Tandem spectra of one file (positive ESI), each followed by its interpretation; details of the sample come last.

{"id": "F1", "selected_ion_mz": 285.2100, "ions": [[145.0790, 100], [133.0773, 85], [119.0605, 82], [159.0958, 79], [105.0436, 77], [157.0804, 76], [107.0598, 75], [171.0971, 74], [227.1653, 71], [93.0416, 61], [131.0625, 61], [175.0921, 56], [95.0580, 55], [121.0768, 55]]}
No confident match or formula. tR 7.7 min.

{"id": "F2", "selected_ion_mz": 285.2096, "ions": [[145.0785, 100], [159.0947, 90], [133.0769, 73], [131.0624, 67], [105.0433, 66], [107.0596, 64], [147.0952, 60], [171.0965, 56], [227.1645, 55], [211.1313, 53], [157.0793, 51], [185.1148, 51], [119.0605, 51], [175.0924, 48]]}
Not annotated. tR 7.8 min.

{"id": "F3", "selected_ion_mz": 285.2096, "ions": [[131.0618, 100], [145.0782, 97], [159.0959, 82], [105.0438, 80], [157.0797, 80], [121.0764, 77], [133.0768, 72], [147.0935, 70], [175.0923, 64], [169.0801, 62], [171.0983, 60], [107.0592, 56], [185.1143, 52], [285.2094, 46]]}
Unassigned. tR 7.8 min.

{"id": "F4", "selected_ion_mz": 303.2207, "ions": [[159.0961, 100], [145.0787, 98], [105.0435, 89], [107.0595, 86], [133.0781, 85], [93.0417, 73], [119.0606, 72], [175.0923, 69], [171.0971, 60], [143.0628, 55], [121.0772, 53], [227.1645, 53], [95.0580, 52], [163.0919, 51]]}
Unknown. tR 7.8 min.

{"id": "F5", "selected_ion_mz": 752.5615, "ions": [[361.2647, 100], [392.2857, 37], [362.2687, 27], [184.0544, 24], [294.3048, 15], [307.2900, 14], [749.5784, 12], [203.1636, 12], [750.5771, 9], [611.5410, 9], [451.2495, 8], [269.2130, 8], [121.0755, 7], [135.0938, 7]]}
No confident match or formula. tR 7.8 min.

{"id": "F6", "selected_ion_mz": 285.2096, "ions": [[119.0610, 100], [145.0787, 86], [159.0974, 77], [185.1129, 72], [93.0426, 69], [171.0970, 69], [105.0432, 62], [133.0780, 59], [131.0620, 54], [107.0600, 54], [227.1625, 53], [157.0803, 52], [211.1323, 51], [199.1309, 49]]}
Low-mass fragments fit 119.0610 C7H7N2+. tR 7.8 min.

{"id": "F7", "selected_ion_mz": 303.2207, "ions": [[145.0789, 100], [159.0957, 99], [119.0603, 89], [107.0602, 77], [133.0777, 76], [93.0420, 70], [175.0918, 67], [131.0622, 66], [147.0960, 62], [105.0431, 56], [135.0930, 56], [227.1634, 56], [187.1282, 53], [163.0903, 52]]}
Not annotated. tR 7.9 min.

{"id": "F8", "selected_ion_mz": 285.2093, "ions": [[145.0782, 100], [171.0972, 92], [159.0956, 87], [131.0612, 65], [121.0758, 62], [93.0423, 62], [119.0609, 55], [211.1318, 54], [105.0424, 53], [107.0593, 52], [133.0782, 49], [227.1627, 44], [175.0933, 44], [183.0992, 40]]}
Low-mass fragments fit 119.0609 C7H7N2+. tR 7.9 min.

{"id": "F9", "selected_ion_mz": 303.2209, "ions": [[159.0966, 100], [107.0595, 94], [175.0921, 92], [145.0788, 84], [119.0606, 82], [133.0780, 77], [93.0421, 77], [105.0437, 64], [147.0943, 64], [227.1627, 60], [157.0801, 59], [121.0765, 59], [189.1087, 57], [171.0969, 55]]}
Unassigned. tR 7.9 min.

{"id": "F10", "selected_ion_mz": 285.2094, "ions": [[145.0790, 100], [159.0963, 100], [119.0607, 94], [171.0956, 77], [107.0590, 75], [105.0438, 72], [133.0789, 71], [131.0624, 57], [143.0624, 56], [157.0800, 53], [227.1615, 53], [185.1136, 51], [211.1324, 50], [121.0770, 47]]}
Low-mass fragments fit 119.0607 C7H7N2+. tR 7.9 min.

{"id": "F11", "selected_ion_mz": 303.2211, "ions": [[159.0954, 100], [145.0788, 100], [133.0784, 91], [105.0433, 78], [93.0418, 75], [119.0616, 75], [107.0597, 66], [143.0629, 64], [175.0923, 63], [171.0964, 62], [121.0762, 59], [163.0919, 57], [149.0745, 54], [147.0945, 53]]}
No confident match or formula. tR 7.9 min.

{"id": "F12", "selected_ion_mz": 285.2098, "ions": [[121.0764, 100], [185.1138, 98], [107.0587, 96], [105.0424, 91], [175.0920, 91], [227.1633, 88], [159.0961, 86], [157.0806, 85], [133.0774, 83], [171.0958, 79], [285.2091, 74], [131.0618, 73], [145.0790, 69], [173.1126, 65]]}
Unknown. tR 7.9 min.

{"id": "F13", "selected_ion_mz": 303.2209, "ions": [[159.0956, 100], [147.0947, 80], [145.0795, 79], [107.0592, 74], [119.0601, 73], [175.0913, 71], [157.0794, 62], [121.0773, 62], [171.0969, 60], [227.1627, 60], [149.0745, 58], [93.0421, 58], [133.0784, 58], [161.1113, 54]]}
Unassigned. tR 7.9 min.

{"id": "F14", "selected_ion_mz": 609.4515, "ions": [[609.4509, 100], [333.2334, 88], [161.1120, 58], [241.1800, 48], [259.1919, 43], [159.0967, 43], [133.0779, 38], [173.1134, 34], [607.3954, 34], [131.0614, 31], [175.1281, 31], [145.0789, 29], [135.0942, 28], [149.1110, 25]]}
Unknown. tR 8.0 min.

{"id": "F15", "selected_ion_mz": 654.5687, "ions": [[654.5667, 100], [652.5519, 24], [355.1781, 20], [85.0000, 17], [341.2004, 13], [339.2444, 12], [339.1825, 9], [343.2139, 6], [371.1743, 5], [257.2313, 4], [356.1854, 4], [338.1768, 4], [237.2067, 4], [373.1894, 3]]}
No annotation. tR 8.0 min.

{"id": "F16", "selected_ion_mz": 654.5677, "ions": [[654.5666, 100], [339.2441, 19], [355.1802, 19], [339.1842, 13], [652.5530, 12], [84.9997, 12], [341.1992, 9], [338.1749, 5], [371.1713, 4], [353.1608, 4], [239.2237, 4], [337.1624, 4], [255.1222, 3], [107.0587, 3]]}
Unknown. tR 8.0 min.

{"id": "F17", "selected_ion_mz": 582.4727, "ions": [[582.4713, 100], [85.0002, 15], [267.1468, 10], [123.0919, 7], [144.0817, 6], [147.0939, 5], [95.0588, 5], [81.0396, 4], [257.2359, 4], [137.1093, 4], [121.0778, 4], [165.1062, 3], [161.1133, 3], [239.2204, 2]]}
Low-mass fragments fit 123.0919 C7H11N2+. tR 8.0 min.

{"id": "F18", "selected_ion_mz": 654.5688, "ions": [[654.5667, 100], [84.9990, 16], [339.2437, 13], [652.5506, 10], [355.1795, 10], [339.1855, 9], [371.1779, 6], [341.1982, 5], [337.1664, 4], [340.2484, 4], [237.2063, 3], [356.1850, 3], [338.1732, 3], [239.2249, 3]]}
Unknown. tR 8.1 min.

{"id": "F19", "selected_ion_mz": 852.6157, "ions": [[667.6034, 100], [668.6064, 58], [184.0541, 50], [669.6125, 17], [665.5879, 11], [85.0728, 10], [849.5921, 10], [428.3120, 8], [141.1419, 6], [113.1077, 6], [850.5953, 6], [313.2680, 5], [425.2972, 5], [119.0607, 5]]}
Tentative composition C48H87NO9P+. tR 8.1 min.

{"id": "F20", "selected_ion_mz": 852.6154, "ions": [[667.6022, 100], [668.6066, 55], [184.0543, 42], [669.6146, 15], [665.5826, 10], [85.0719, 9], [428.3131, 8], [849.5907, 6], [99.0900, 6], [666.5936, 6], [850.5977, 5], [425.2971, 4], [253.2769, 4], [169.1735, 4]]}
Tentative composition C48H87NO9P+. tR 8.1 min.

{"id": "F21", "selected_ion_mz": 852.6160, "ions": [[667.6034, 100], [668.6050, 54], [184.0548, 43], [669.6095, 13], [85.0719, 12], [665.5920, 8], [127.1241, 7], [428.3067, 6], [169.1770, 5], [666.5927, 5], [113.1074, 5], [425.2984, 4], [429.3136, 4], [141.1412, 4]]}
Tentative composition C48H87NO9P+. tR 8.2 min.

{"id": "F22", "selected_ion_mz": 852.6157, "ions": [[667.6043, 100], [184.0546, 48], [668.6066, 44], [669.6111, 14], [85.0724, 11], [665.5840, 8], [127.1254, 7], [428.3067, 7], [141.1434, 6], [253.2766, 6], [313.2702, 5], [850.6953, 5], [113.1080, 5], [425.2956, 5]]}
Tentative composition C48H87NO9P+. tR 8.2 min.

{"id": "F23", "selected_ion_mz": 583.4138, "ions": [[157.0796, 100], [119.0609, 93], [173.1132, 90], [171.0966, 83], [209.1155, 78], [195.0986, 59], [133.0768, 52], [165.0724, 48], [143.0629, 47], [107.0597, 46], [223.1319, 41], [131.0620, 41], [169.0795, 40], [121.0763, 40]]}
Low-mass fragments fit 119.0609 C7H7N2+. tR 8.2 min.

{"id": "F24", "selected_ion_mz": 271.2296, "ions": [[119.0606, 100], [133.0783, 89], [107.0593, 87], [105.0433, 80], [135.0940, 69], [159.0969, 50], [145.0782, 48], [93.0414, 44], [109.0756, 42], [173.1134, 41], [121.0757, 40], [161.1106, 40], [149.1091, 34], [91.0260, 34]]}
Unknown. tR 8.3 min.

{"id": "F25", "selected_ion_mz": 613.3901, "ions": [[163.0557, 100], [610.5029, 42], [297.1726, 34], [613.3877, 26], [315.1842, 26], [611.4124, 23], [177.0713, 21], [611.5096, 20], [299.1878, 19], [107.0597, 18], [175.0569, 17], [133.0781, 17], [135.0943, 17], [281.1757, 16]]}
No annotation. tR 8.4 min.

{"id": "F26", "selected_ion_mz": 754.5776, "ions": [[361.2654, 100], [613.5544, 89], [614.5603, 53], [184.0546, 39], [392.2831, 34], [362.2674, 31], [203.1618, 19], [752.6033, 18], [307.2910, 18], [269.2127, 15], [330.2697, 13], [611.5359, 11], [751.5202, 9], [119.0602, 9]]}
Tentative composition C43H81NO7P+. tR 8.4 min.
Peaks:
- 613.5544: C41H73O3+ loss of C2H8NO4P

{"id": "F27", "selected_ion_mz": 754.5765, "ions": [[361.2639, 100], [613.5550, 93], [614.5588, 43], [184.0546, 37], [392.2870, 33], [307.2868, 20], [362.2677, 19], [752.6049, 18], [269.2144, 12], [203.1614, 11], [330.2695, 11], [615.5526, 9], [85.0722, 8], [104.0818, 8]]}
Tentative composition C43H81NO7P+. tR 8.5 min.

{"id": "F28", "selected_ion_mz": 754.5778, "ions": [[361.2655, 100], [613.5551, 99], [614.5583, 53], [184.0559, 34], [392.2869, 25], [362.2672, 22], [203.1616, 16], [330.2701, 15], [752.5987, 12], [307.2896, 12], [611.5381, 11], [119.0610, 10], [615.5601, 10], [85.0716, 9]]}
Tentative composition C43H81NO7P+. tR 8.5 min.
Peaks:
- 611.5381: C41H71O3+ loss of C2H10NO4P
- 613.5551: C41H73O3+ loss of C2H8NO4P

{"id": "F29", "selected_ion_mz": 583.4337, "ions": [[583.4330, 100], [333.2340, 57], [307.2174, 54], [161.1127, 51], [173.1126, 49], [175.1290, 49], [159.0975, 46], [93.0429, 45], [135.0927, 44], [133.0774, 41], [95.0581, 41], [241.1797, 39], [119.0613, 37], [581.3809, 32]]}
Unknown. tR 8.5 min.

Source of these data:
Sample origin: Sarcophyton glaucum
MS platform: maXis
Extract: dichloromethane-methanol (1:1)
Latitude and longitude as deposited: 7.70 N, 134.56 E
Material: soft coral tissue, dried
Genotype: clade D
Method: C18 reverse phase, ESI positive, maXis
Study: Sarcophyton coral samples from Palau
